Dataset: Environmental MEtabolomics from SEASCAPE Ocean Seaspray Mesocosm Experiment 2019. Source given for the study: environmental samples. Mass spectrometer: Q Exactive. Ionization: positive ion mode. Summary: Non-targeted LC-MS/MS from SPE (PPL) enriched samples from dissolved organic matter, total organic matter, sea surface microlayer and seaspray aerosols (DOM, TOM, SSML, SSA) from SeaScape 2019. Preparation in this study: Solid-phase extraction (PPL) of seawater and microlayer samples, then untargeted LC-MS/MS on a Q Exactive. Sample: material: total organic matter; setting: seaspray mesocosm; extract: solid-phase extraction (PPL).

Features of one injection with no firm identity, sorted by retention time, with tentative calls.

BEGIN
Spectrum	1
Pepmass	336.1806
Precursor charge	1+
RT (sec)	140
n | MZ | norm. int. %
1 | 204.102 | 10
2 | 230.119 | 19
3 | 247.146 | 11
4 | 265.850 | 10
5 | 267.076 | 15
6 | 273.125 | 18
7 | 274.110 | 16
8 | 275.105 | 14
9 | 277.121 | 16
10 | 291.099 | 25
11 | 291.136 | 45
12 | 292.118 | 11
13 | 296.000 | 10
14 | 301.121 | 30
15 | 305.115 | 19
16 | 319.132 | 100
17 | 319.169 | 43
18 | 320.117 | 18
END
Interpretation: Ion formula probably C18H26NO5+. Some main peaks are unassigned, so the spectrum may be mixed.

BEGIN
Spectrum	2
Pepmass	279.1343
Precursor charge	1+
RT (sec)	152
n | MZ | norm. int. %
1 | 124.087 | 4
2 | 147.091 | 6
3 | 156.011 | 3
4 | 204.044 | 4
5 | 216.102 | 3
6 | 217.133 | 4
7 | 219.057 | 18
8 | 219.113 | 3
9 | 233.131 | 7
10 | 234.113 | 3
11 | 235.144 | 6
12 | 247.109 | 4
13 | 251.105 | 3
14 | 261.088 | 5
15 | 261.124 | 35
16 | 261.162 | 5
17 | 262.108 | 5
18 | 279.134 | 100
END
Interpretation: Ion formula probably C14H19N2O4+. Possibly formed in the source.

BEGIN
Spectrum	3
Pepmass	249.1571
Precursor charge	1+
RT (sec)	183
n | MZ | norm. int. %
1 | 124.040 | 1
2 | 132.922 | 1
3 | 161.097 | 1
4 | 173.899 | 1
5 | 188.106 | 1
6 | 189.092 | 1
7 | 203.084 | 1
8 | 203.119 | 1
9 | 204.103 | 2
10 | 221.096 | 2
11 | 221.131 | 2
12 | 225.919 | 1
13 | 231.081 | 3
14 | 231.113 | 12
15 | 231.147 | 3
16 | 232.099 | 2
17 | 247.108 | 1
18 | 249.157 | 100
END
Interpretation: Composition C12H22N2NaO2+; not identified further. This ion alone may not settle the call.

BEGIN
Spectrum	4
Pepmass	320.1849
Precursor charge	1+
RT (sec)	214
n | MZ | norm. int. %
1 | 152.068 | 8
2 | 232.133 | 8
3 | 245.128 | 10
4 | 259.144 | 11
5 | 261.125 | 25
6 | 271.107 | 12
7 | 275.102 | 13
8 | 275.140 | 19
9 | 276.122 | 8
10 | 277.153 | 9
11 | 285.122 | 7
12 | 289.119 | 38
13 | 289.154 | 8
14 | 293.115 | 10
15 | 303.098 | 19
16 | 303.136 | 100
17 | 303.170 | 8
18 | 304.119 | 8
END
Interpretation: Likely metal adduct ion. Estimated probability 0.55.

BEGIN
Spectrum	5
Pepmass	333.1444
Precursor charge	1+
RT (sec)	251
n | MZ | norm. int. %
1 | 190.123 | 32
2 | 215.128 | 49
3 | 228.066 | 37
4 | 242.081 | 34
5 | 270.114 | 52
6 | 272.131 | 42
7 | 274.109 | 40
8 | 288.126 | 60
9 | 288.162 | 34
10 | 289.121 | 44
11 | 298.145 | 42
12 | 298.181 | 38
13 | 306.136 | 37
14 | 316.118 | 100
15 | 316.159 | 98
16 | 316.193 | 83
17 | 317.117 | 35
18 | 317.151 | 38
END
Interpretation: Ion formula probably C17H21N2O5+.

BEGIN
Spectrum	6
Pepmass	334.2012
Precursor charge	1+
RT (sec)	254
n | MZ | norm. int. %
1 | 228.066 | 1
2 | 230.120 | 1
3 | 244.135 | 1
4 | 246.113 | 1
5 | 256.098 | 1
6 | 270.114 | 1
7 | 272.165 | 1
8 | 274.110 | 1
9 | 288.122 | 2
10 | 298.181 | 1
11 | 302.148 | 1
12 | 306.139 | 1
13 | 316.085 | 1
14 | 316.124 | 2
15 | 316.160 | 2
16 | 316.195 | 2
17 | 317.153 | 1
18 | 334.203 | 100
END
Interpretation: Ion formula probably C19H28NO4+.

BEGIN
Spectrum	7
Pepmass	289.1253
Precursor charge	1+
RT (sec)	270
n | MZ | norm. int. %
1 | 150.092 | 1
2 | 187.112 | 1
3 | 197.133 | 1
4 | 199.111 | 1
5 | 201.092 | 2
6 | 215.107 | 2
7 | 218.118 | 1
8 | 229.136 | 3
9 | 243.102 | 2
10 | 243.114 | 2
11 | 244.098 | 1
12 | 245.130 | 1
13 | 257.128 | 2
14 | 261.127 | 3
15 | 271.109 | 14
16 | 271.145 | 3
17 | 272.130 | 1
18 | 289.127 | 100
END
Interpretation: Composition C11H22NaO7+; not identified further. This ion alone may not settle the call.

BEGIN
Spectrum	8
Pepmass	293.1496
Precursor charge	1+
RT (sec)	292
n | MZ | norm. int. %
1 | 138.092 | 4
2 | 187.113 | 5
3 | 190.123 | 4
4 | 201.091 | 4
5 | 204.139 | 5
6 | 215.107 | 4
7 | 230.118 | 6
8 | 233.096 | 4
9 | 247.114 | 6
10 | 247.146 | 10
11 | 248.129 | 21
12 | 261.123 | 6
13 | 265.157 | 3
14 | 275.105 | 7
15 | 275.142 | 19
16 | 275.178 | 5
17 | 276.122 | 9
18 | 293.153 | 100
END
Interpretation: Losses from the precursor: NH3 to 276.122, CH4O to 261.123, CH3NO to 248.129.

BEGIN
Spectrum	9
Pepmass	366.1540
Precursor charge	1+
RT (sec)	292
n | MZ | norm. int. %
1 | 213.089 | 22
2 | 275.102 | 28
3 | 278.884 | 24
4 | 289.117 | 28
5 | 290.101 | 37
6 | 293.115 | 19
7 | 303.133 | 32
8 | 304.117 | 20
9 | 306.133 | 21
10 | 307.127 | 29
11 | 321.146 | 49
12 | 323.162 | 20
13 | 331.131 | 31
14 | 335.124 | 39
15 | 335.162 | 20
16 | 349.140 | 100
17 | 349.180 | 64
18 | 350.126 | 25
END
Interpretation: Losses from the precursor: C2H4O2 to 306.133.

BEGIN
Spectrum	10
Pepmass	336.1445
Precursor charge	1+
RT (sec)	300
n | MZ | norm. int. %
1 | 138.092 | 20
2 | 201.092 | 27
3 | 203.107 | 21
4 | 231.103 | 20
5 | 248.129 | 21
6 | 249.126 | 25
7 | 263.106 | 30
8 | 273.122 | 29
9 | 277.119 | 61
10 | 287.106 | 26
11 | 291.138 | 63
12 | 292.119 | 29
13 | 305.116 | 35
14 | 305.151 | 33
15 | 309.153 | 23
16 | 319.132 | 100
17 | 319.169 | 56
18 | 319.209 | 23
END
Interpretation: Likely metal adduct ion. Estimated probability 0.50.

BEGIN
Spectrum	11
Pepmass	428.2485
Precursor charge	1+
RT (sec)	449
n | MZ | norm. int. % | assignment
1 | 59.049 | 5 | C3H7O+
2 | 101.060 | 6 | C5H9O2+
3 | 117.055 | 100 | C5H9O3+
4 | 135.081 | 5 | C9H11O+
5 | 138.091 | 5 | 
6 | 161.082 | 7 | C7H13O4+
7 | 212.019 | 6 | 
8 | 221.108 | 11 | 
9 | 301.145 | 5 | 
10 | 315.124 | 5 | 
11 | 329.143 | 9 | C12H25O10+ (loss of C6H13N)
12 | 333.136 | 6 | 
13 | 338.044 | 5 | 
14 | 347.153 | 6 | 
15 | 383.060 | 16 | 
16 | 410.271 | 7 | 
17 | 428.249 | 10 | C18H38NO10+ (precursor)
END
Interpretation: Likely formula C18H34O10 ([M+NH4]+, ion C18H38NO10+). A better scan would help confirm this. Estimated probability 0.77.
Structure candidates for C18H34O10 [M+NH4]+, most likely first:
- CCOC(=O)CCOCCOCCOCCOCCOCCOCC(=O)OC, p=0.31
- none of these, p=0.69

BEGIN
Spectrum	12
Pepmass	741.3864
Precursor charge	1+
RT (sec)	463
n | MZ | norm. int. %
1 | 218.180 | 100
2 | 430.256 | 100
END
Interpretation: Ion formula probably C32H62NaO17+. This ion alone may not settle the call.

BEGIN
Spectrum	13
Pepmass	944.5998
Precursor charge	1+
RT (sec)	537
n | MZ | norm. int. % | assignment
1 | 67.913 | 3 | 
2 | 78.917 | 3 | 
3 | 87.044 | 21 | C4H7O2+
4 | 89.060 | 100 | C4H9O2+
5 | 89.934 | 4 | 
6 | 91.099 | 3 | 
7 | 98.135 | 4 | 
8 | 107.071 | 4 | C4H11O3+
9 | 133.086 | 53 | C6H13O3+
10 | 184.989 | 4 | 
11 | 258.811 | 4 | 
12 | 396.792 | 4 | 
13 | 420.316 | 4 | 
14 | 447.051 | 3 | 
15 | 452.735 | 4 | 
16 | 456.366 | 4 | 
17 | 461.277 | 3 | 
18 | 919.154 | 4 | 
END
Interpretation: Ion formula probably C42H90NO21+. Estimated probability 0.61.

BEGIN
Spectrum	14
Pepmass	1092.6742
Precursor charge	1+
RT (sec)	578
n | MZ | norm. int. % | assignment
1 | 87.044 | 27 | C4H7O2+
2 | 89.060 | 100 | C4H9O2+
3 | 107.070 | 6 | C4H11O3+
4 | 117.090 | 4 | 
5 | 131.070 | 4 | C6H11O3+
6 | 133.086 | 45 | C6H13O3+
7 | 177.112 | 5 | C8H17O4+
END
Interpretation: [M+NH4]+ of C48H98O25, probably OCCOCCOCCOCCOCCOCCOCCOCCOCCOCCOCCOCCOCCOCCOCCOCCOCCOCCOCCOCCOCCOCCOCCOCCO. Estimated probability 0.71.
Structure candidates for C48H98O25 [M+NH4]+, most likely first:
- OCCOCCOCCOCCOCCOCCOCCOCCOCCOCCOCCOCCOCCOCCOCCOCCOCCOCCOCCOCCOCCOCCOCCOCCO, p=0.71
- none of these, p=0.29

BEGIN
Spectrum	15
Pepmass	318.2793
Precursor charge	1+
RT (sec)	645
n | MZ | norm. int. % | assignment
1 | 58.066 | 2 | C3H8N+
2 | 91.055 | 21 | 
3 | 226.217 | 39 | C14H28NO+ (loss of C7H8)
4 | 300.161 | 1 | 
5 | 318.279 | 100 | C21H36NO+ (precursor)
END
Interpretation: Likely formula C21H36NO ([M]+, ion C21H36NO+). Class: Benzene and substituted derivatives. Estimated probability 0.88.
Structure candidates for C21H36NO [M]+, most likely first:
- CC(=O)CCCCCCCCCC[N+](C)(C)Cc1ccccc1 (in silico), p=0.23
- none of these, p=0.77

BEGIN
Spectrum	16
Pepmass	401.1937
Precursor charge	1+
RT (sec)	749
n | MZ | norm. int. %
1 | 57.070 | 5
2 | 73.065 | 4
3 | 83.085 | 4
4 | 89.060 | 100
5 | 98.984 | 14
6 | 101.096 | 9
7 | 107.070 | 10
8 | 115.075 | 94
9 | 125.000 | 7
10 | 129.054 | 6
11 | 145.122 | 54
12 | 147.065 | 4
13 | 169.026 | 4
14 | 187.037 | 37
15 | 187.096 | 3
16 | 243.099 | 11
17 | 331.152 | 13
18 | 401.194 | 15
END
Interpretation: Small ions: 145.122 C8H17O2+, 129.054 C6H9O3+, 115.075 C6H11O2+, 107.070 C4H11O3+, 101.096 C6H13O+, 89.060 C4H9O2+. Tentative formulas, best first: C21H30NaO6+, score 0.18.

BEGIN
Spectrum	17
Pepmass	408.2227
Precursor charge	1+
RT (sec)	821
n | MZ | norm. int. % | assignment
1 | 81.890 | 6 | 
2 | 93.022 | 6 | 
3 | 93.996 | 6 | 
4 | 115.075 | 17 | C6H11O2+
5 | 118.087 | 5 | 
6 | 119.018 | 5 | 
7 | 128.070 | 6 | C6H10NO2+
8 | 129.055 | 29 | C6H9O3+
9 | 143.070 | 11 | C7H11O3+
10 | 155.070 | 22 | C8H11O3+
11 | 187.097 | 100 | C9H15O4+
12 | 217.107 | 12 | C10H17O5+
13 | 218.830 | 5 | 
14 | 247.943 | 6 | 
15 | 273.046 | 6 | 
16 | 296.082 | 8 | 
17 | 325.080 | 5 | 
18 | 349.350 | 6 | 
END
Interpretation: Ion formula probably C18H34NO9+. Estimated probability 0.70.

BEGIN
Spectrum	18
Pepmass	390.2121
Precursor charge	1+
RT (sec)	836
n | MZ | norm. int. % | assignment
1 | 85.029 | 8 | C4H5O2+
2 | 86.871 | 4 | 
3 | 95.076 | 4 | 
4 | 97.102 | 4 | 
5 | 111.044 | 10 | C6H7O2+
6 | 115.076 | 8 | C6H11O2+
7 | 129.054 | 24 | C6H9O3+
8 | 143.070 | 14 | C7H11O3+
9 | 145.050 | 70 | C6H9O4+
10 | 161.081 | 15 | C7H13O4+
11 | 194.922 | 4 | 
12 | 213.112 | 100 | C11H17O4+
13 | 225.060 | 5 | C7H13O8+
14 | 231.122 | 6 | C11H19O5+
15 | 238.064 | 4 | 
16 | 276.856 | 4 | 
17 | 358.177 | 4 | 
18 | 384.004 | 6 | 
END
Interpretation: Ion formula probably C18H32NO8+. Estimated probability 0.59.

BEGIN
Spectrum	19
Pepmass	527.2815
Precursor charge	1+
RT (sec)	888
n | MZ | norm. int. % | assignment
1 | 241.104 | 13 | C10H18NaO5+
2 | 255.120 | 13 | C11H20NaO5+
3 | 295.151 | 23 | C14H24NaO5+
4 | 309.167 | 27 | C15H26NaO5+
5 | 441.209 | 41 | C20H34NaO9+ (loss of C5H10O)
6 | 442.224 | 9 | 
7 | 455.173 | 8 | 
8 | 455.225 | 100 | C21H36NaO9+ (loss of C4H8O)
9 | 456.227 | 22 | 
END
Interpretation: Likely formula C25H44O10 ([M+Na]+, ion C25H44NaO10+). Estimated probability 0.86.
Structure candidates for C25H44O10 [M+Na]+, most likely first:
- CCC(O)COC(=O)CCCCC(=O)OCC(C)(C)COC(=O)CCCCC(=O)OCC(O)CC (in silico), p=0.09
- CC(C)(COC(=O)CCCCC(=O)OCCCCO)COC(=O)CCCCC(=O)OCCCCO (in silico), p=0.03
- none of these, p=0.88

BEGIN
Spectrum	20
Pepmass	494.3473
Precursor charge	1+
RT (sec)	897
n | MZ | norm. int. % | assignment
1 | 104.071 | 68 | C4H10NO2+
2 | 159.117 | 10 | C12H15+
3 | 186.112 | 24 | C9H16NO3+
4 | 199.148 | 12 | C15H19+
5 | 209.132 | 28 | C16H17+
6 | 213.164 | 27 | C16H21+
7 | 227.143 | 30 | C16H19O+
8 | 227.179 | 18 | C17H23+
9 | 237.164 | 11 | C18H21+
10 | 241.159 | 11 | C17H21O+
11 | 241.195 | 10 | C18H25+
12 | 243.174 | 10 | C17H23O+
13 | 255.175 | 10 | 
14 | 293.227 | 10 | 
15 | 319.242 | 66 | 
16 | 337.253 | 100 | 
17 | 396.264 | 14 | 
18 | 440.322 | 12 | 
END
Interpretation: Composition C28H48NO6+; not identified further. Class: Steroids and steroid derivatives. Estimated probability 1.00.

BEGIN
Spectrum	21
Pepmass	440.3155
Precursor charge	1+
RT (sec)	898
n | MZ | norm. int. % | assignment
1 | 104.072 | 57 | 
2 | 159.117 | 10 | C12H15+
3 | 186.112 | 19 | C9H16NO3+
4 | 199.148 | 12 | C15H19+
5 | 209.132 | 24 | C16H17+
6 | 211.148 | 12 | C16H19+
7 | 213.163 | 21 | C16H21+
8 | 225.164 | 10 | C17H21+
9 | 227.143 | 23 | C16H19O+
10 | 227.179 | 16 | C17H23+
11 | 239.179 | 8 | C18H23+
12 | 241.195 | 10 | C18H25+
13 | 293.226 | 9 | C22H29+
14 | 295.242 | 16 | C22H31+
15 | 309.257 | 10 | C23H33+
16 | 319.242 | 61 | C24H31+
17 | 337.252 | 100 | C24H33O+
18 | 440.316 | 16 | C28H42NO3+ (precursor)
END
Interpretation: Likely formula C28H45NO5 ([M+H-2H2O]+, ion C28H42NO3+). Class: Steroids and steroid derivatives. Estimated probability 0.85.

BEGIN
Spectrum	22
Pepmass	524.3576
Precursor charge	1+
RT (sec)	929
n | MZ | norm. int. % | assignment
1 | 67.054 | 11 | C5H7+
2 | 79.054 | 15 | C6H7+
3 | 81.070 | 13 | C6H9+
4 | 91.055 | 19 | C7H7+
5 | 95.086 | 18 | C7H11+
6 | 104.107 | 90 | C5H14NO+
7 | 105.071 | 14 | C8H9+
8 | 107.086 | 11 | C8H11+
9 | 119.085 | 27 | C9H11+
10 | 133.101 | 17 | C10H13+
11 | 192.123 | 100 | C8H18NO4+
12 | 248.150 | 29 | 
13 | 313.390 | 8 | 
14 | 325.275 | 13 | C23H35N+•
15 | 333.246 | 23 | 
16 | 361.244 | 20 | 
17 | 452.478 | 12 | 
18 | 513.177 | 8 | 
END
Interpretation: Ion formula probably C29H50NO7+. The call may need more than this one scan. Estimated probability 0.57.

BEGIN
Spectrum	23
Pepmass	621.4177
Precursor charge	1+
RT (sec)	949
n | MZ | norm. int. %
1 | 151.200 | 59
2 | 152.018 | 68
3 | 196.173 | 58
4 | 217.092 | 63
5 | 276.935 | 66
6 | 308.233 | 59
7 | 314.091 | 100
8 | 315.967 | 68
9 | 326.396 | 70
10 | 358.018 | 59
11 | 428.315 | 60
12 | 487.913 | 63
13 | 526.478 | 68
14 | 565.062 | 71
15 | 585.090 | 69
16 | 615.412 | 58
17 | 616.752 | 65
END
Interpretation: Composition C30H62NaO11+; not identified further. This ion alone may not settle the call.

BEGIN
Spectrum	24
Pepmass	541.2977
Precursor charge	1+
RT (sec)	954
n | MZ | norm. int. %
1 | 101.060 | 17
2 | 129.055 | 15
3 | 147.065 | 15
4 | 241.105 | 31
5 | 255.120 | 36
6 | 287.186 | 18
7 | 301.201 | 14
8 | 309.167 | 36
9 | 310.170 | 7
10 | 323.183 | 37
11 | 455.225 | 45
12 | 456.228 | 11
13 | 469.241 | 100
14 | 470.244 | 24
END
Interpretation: Small ions: 147.065 C6H11O4+, 129.055 C6H9O3+, 101.060 C5H9O2+.

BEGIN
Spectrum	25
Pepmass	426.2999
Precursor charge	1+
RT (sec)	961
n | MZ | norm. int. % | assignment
1 | 90.055 | 57 | C3H8NO2+
2 | 172.097 | 25 | C8H14NO3+
3 | 199.148 | 13 | C15H19+
4 | 209.133 | 12 | C16H17+
5 | 211.148 | 9 | C16H19+
6 | 213.164 | 19 | C16H21+
7 | 227.144 | 11 | 
8 | 227.180 | 17 | C17H23+
9 | 239.179 | 8 | C18H23+
10 | 241.195 | 13 | C18H25+
11 | 295.241 | 18 | C22H31+
12 | 296.245 | 8 | 
13 | 309.257 | 12 | C23H33+
14 | 319.242 | 44 | C24H31+
15 | 320.246 | 26 | 
16 | 337.253 | 100 | C24H33O+ (loss of C3H7NO2)
17 | 338.256 | 55 | 
18 | 426.300 | 32 | C27H40NO3+ (precursor)
END
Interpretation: Likely formula C27H43NO5 ([M+H-2H2O]+, ion C27H40NO3+). Class: Steroids and steroid derivatives. Estimated probability 0.90.
